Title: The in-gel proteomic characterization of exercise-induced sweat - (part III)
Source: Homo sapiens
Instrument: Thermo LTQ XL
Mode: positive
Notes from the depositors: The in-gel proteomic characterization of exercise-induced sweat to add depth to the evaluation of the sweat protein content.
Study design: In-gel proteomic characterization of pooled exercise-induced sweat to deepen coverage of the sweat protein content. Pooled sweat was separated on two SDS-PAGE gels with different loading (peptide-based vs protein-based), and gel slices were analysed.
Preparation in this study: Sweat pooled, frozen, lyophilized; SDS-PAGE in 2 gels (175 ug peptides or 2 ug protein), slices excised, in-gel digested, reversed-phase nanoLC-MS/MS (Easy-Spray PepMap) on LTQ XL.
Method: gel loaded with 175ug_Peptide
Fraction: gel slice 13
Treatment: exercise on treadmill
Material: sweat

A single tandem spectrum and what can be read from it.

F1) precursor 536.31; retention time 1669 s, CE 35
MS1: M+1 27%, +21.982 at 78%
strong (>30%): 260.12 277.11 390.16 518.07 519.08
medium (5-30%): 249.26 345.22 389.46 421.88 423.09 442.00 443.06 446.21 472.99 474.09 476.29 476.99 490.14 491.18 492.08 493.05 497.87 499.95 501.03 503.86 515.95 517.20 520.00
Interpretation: Ion formula probably C26H42N5O7+. The call may need more than this one scan.
